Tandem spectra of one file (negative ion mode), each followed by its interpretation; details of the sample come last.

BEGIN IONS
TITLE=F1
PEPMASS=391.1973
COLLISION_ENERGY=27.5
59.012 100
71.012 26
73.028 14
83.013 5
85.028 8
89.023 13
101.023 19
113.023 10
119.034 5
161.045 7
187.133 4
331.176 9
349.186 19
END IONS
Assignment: Ion formula probably C18H31O9-. The call may need more than this one scan.

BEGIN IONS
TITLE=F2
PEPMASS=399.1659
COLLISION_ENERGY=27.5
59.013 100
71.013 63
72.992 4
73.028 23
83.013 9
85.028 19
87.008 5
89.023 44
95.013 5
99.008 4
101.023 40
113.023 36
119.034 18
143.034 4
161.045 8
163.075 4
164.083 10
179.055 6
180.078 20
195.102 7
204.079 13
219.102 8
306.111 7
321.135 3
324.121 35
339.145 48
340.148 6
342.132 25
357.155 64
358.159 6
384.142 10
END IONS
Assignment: Losses from the precursor: C2H2O to 357.155, C2H4O2 to 339.145. No confident formula. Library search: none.

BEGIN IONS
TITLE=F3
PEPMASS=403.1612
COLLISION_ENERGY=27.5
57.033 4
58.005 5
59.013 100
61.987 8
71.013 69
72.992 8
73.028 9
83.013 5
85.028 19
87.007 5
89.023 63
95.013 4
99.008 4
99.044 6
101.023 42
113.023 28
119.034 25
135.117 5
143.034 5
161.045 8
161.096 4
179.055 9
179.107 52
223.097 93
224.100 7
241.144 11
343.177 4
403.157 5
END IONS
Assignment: Formula candidates: C20H24FN4O2S- 0.83. The first would be C20H25FN4O2S as [M-H]-. Under C20H24FN4O2S-: fragment formulas: 223.097 C13H16FS-, 161.045 C7H10FOS-, 143.034 C7H8FS-, 119.034 C5H8FS-. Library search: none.

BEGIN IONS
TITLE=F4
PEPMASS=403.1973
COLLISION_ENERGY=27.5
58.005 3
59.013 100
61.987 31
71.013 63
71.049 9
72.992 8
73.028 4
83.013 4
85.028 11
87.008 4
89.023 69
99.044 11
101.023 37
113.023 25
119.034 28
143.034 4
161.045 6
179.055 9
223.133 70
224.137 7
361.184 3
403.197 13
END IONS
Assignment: Ion formula probably C19H31O9-. The call may need more than this one scan.

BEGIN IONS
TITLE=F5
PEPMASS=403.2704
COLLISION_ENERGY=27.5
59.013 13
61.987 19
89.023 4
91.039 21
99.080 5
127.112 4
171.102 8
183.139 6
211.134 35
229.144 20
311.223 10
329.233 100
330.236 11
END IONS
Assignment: Formula candidates: C21H39O7- 0.76. Under C21H39O7-: main product ions: 329.233 C18H33O5-, 311.223 C18H31O4-, 229.144 C12H21O4-, 211.134 C12H19O3-, 183.139 C11H19O2-, 171.102 C9H15O3-, 127.112 C8H15O-. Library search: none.

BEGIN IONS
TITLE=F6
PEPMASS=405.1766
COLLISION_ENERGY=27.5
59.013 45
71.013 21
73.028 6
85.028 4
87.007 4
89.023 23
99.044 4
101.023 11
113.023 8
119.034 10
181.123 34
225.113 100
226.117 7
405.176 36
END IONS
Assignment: Formula candidates: C20H26FN4O2S- 0.77. The first would be C20H27FN4O2S as [M-H]-. Under C20H26FN4O2S-: peaks explained: 225.113 C13H18FS-, 119.034 C5H8FS-. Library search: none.

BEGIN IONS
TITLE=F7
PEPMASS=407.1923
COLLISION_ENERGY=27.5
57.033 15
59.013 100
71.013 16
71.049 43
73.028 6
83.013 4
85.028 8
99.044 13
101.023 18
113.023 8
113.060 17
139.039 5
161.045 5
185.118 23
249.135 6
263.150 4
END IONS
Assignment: Ion formula probably C18H31O10-.

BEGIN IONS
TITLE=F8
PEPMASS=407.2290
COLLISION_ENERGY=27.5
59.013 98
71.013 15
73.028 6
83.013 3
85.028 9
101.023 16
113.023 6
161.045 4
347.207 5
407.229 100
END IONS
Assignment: Formula candidates: C20H31N4O5- 0.08. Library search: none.

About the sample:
Species named by the depositors: Opuntia dillenii
Instrument: Q Exactive
Study: Reference metabolome of Opuntia dillenii, several tissues, redundant spectra removed
